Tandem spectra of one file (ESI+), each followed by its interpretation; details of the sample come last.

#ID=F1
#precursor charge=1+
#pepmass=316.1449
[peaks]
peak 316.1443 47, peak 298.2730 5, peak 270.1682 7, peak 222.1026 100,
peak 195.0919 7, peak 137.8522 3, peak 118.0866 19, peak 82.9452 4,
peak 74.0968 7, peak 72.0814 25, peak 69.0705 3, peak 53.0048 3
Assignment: Ranked ion formulas (unconfirmed): C20H18N3O+, score 0.39. Fragments with one fitting formula: 74.0968 C4H12N+. Retention time: 3.6 min.

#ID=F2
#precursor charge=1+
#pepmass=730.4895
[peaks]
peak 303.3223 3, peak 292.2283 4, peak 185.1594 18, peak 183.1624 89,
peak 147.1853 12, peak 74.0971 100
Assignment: Ranked ion formulas (unconfirmed): C42H68NO9+, score 0.52. If right, neutral C42H67NO9, [M+H]+. Fragments with one fitting formula: 74.0971 C4H12N+. Retention time: 3.8 min.

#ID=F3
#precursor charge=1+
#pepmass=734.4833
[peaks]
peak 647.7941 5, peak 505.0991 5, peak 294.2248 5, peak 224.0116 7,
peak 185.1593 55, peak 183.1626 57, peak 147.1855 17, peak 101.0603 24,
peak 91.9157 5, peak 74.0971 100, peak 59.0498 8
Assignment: Fragments with one fitting formula: 101.0603 C5H9O2+, 74.0971 C4H12N+. Retention time: 3.8 min.

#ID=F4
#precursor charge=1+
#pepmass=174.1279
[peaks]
peak 174.1279 100 C12H16N+ (precursor), peak 163.0418 2, peak 159.1043 6 C11H13N+•, peak 158.0961 2 C11H12N+ (loss of CH4),
peak 151.9379 6, peak 150.9425 1, peak 146.0962 2 C10H12N+ (loss of C2H4), peak 146.0817 3,
peak 146.0601 5, peak 145.0887 4 C10H11N+•, peak 144.0810 3 C10H10N+ (loss of C2H6), peak 132.0808 21 C9H10N+ (loss of C3H6),
peak 130.9688 2, peak 118.0655 10 C8H8N+ (loss of C4H8), peak 106.0655 2 C7H8N+ (loss of C5H8), peak 93.0577 2,
peak 92.9005 3, peak 57.0705 2 C4H9+, peak 57.0341 5
Assignment: [M+H]+ of C12H15N, probably 2,2,4-Trimethyl-1,2-dihydroquinoline, CC1=CC(C)(C)Nc2ccccc21. Retention time: 3.8 min.
Ranked candidates for C12H15N [M+H]+: 0.77 2,2,4-Trimethyl-1,2-dihydroquinoline, CC1=CC(C)(C)Nc2ccccc21 | 0.23 not listed

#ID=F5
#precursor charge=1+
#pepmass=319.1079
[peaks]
peak 319.1075 100 C19H15N2O3+ (precursor), peak 301.0970 15 C19H13N2O2+ (loss of H2O), peak 291.1126 47 C18H15N2O2+ (loss of CO), peak 284.1386 5,
peak 273.1017 53, peak 255.1758 8, peak 246.0920 21 C17H12NO+ (loss of C2H3NO2), peak 245.1094 8,
peak 168.8603 5, peak 105.0697 8 C8H9+, peak 74.0972 6
Assignment: C19H15N2O3+; most likely C19H14N2O3 as [M+H]+. No structure assigned. Retention time: 3.9 min.
Ranked candidates for C19H14N2O3 [M+H]+: 0.10 COc1ccccc1-c1nc(C(=O)O)cc2c1[nH]c1ccccc12 | 0.06 COc1ccc(-c2nc(C(=O)O)cc3c2[nH]c2ccccc23)cc1 | 0.84 not listed

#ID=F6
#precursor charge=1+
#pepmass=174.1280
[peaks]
peak 174.1279 100 C12H16N+ (precursor), peak 159.1041 8 C11H13N+•, peak 158.0970 2 C11H12N+ (loss of CH4), peak 156.0440 2,
peak 151.9379 7, peak 150.9423 2, peak 149.9407 2, peak 146.0816 2,
peak 146.0600 4, peak 145.0889 4 C10H11N+•, peak 144.0817 1 C10H10N+ (loss of C2H6), peak 133.9278 1,
peak 132.0810 20 C9H10N+ (loss of C3H6), peak 118.0653 10 C8H8N+ (loss of C4H8), peak 93.0582 2, peak 92.9005 3,
peak 91.0547 2 C7H7+ (loss of C5H9N), peak 90.9040 2, peak 57.0706 2 C4H9+, peak 57.0341 5,
peak 50.9282 1
Assignment: [M+H]+ of C12H15N, probably 2,2,4-Trimethyl-1,2-dihydroquinoline, CC1=CC(C)(C)Nc2ccccc21. Retention time: 3.9 min.
Ranked candidates for C12H15N [M+H]+: 0.79 2,2,4-Trimethyl-1,2-dihydroquinoline, CC1=CC(C)(C)Nc2ccccc21 | 0.21 not listed

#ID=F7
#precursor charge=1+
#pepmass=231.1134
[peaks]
peak 231.1145 27 C13H15N2O2+ (precursor), peak 203.1181 38 C12H15N2O+ (loss of CO), peak 199.0179 5, peak 182.8033 3,
peak 181.0974 4, peak 176.1078 4, peak 158.0979 3, peak 156.0114 5,
peak 135.8476 3, peak 125.0714 11 C6H9N2O+, peak 120.0816 7 C8H10N+, peak 118.0652 7 C8H8N+,
peak 114.0554 9 C5H8NO2+, peak 113.0713 100 C5H9N2O+, peak 108.0448 4, peak 104.0421 3,
peak 96.0453 4 C5H6NO+, peak 91.0547 52 C7H7+, peak 86.0603 6 C4H8NO+, peak 85.0765 6 C4H9N2+,
peak 68.0503 6 C4H6N+
Assignment: C13H15N2O2+; most likely C13H14N2O2 as [M+H]+. No structure assigned. Retention time: 3.9 min.
Ranked candidates for C13H14N2O2 [M+H]+: 0.11 2-benzyl-4-(dimethylaminomethylidene)-1,3-oxazol-5-one, CN(C)C=C1N=C(Cc2ccccc2)OC1=O | 0.89 not listed

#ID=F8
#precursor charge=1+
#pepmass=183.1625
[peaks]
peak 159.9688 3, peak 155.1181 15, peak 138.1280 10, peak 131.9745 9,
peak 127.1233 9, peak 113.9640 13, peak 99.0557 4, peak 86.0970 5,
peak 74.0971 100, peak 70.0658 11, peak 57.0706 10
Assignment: Fragments with one fitting formula: 138.1280 C9H16N+, 127.1233 C7H15N2+. Retention time: 4.0 min.

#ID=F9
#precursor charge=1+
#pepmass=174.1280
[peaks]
peak 174.1280 100 C12H16N+ (precursor), peak 169.9473 2, peak 159.1042 6 C11H13N+•, peak 158.0965 3 C11H12N+ (loss of CH4),
peak 151.9377 9, peak 150.9415 3, peak 149.9401 2, peak 146.0958 2,
peak 146.0819 3, peak 146.0606 4, peak 145.0888 5 C10H11N+•, peak 144.0812 3 C10H10N+ (loss of C2H6),
peak 138.8585 1, peak 133.9275 2, peak 132.0811 22 C9H10N+ (loss of C3H6), peak 118.0656 11 C8H8N+ (loss of C4H8),
peak 93.0579 2, peak 92.9007 2, peak 62.9115 1, peak 57.0343 2
Assignment: [M+H]+ of C12H15N, probably 2,2,4-Trimethyl-1,2-dihydroquinoline, CC1=CC(C)(C)Nc2ccccc21. Retention time: 4.0 min.
Ranked candidates for C12H15N [M+H]+: 0.80 2,2,4-Trimethyl-1,2-dihydroquinoline, CC1=CC(C)(C)Nc2ccccc21 | 0.20 not listed

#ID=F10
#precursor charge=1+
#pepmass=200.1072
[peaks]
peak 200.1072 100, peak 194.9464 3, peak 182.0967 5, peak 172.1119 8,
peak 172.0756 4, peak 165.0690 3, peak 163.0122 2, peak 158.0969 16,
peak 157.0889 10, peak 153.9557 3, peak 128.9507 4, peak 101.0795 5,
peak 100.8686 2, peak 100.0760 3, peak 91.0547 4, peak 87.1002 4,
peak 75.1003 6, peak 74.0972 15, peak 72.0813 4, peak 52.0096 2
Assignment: The ion is C13H14NO+. Retention time: 4.0 min.

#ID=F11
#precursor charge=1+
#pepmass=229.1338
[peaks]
peak 229.1345 16 C14H17N2O+ (precursor), peak 219.0876 7, peak 201.0657 4, peak 181.0974 37,
peak 170.0602 100 C11H8NO+ (loss of C3H9N), peak 144.0810 20 C10H10N+ (loss of C4H7NO), peak 142.0650 5 C10H8N+ (loss of C4H9NO), peak 125.0713 4 C6H9N2O+,
peak 70.0658 14 C4H8N+
Assignment: C14H17N2O+; most likely C14H16N2O as [M+H]+. No structure assigned. Retention time: 4.0 min.
Ranked candidates for C14H16N2O [M+H]+: 0.08 3-(1H-indol-3-yl)-N-propan-2-ylprop-2-enamide, CC(C)NC(=O)C=Cc1c[nH]c2ccccc12 | 0.05 CCCNC(=O)C=Cc1c[nH]c2ccccc12 (in silico) | 0.87 not listed

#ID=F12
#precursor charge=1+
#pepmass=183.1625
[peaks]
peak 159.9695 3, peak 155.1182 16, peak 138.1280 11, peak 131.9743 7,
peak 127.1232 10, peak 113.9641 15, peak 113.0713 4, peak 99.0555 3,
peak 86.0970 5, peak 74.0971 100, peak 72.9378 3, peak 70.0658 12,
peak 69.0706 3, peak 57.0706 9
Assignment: Fragments with one fitting formula: 138.1280 C9H16N+, 127.1232 C7H15N2+, 86.0970 C5H12N+. Retention time: 4.0 min.

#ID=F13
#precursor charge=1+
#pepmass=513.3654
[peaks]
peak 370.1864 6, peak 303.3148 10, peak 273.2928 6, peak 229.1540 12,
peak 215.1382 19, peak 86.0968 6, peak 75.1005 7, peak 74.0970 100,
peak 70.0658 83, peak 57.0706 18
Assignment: Fragments with one fitting formula: 86.0968 C5H12N+, 74.0970 C4H12N+. Retention time: 4.1 min.

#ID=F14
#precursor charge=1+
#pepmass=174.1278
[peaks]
peak 174.1279 100 C12H16N+ (precursor), peak 159.1044 6 C11H13N+•, peak 158.0967 2 C11H12N+ (loss of CH4), peak 151.9375 7,
peak 150.9419 2, peak 149.9388 2, peak 146.0800 2, peak 146.0604 4,
peak 145.0887 4 C10H11N+•, peak 144.0818 2 C10H10N+ (loss of C2H6), peak 133.9274 2, peak 132.0812 21 C9H10N+ (loss of C3H6),
peak 131.0729 2, peak 118.0653 11 C8H8N+ (loss of C4H8), peak 92.9006 3, peak 57.0341 4
Assignment: [M+H]+ of C12H15N, probably 2,2,4-Trimethyl-1,2-dihydroquinoline, CC1=CC(C)(C)Nc2ccccc21. Retention time: 4.1 min.
Ranked candidates for C12H15N [M+H]+: 0.80 2,2,4-Trimethyl-1,2-dihydroquinoline, CC1=CC(C)(C)Nc2ccccc21 | 0.20 not listed

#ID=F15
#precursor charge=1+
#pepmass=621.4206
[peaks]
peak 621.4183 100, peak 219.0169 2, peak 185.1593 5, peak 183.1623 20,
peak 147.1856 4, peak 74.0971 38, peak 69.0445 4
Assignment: Ion formula probably C30H62NaO11+. This ion alone may not settle the call. Retention time: 4.2 min.

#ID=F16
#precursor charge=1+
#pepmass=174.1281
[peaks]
peak 174.1278 100 C12H16N+ (precursor), peak 159.1039 7 C11H13N+•, peak 158.0972 2 C11H12N+ (loss of CH4), peak 151.9380 8,
peak 150.9422 1, peak 146.0954 2, peak 146.0816 3, peak 146.0600 4,
peak 145.0882 4 C10H11N+•, peak 144.0810 2 C10H10N+ (loss of C2H6), peak 137.9602 1, peak 133.9273 2,
peak 132.0809 21 C9H10N+ (loss of C3H6), peak 131.0731 2, peak 118.0741 2, peak 118.0653 11 C8H8N+ (loss of C4H8),
peak 106.0656 2 C7H8N+ (loss of C5H8), peak 92.9008 3, peak 90.9039 2, peak 57.0341 4
Assignment: [M+H]+ of C12H15N, probably 2,2,4-Trimethyl-1,2-dihydroquinoline, CC1=CC(C)(C)Nc2ccccc21. Retention time: 4.2 min.
Ranked candidates for C12H15N [M+H]+: 0.79 2,2,4-Trimethyl-1,2-dihydroquinoline, CC1=CC(C)(C)Nc2ccccc21 | 0.21 not listed

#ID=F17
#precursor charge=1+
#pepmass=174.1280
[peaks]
peak 174.1279 100 C12H16N+ (precursor), peak 165.0551 1, peak 159.1045 7 C11H13N+•, peak 151.9378 8,
peak 150.9424 2, peak 149.9402 2, peak 146.0815 2, peak 146.0599 3,
peak 145.0886 5 C10H11N+•, peak 144.0810 2 C10H10N+ (loss of C2H6), peak 133.9282 2, peak 132.0810 23 C9H10N+ (loss of C3H6),
peak 118.0655 11 C8H8N+ (loss of C4H8), peak 92.9010 2, peak 57.0707 1 C4H9+, peak 57.0341 5
Assignment: [M+H]+ of C12H15N, probably 2,2,4-Trimethyl-1,2-dihydroquinoline, CC1=CC(C)(C)Nc2ccccc21. Retention time: 4.3 min.
Ranked candidates for C12H15N [M+H]+: 0.80 2,2,4-Trimethyl-1,2-dihydroquinoline, CC1=CC(C)(C)Nc2ccccc21 | 0.20 not listed

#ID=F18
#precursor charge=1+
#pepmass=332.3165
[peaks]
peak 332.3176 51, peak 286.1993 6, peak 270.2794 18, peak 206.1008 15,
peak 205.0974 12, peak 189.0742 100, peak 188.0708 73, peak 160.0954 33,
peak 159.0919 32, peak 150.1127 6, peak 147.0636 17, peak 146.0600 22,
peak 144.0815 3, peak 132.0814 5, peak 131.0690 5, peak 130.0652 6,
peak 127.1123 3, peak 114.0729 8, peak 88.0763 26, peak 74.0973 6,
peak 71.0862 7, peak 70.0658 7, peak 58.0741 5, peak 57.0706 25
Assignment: The ion is C19H42NO3+. This scan alone may not settle the call. Some main peaks are unassigned, so the spectrum may be mixed. Retention time: 4.4 min.

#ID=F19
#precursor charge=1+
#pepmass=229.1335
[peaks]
peak 229.1338 100 C14H17N2O+ (precursor), peak 211.1235 14 C14H15N2+ (loss of H2O), peak 206.0889 4, peak 201.1023 12 C12H13N2O+ (loss of C2H4),
peak 201.0658 3, peak 200.0945 7 C12H12N2O+•, peak 199.0866 4 C12H11N2O+ (loss of C2H6), peak 181.0972 42,
peak 169.0760 8 C11H9N2+ (loss of C3H8O), peak 145.0757 4 C9H9N2+ (loss of C5H8O), peak 130.0648 2 C9H8N+ (loss of C5H9NO), peak 125.0712 5 C6H9N2O+,
peak 70.0658 10 C4H8N+
Assignment: Ion formula probably C14H17N2O+. Retention time: 4.4 min.

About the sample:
Sample origin: Bacillus subtilis
Study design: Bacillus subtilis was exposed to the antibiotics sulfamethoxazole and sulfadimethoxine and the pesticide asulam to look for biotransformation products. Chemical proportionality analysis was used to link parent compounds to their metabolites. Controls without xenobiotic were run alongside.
Treatment: untreated control
Dataset: ChemProp2-Xenobiotic Metabolism
Accession: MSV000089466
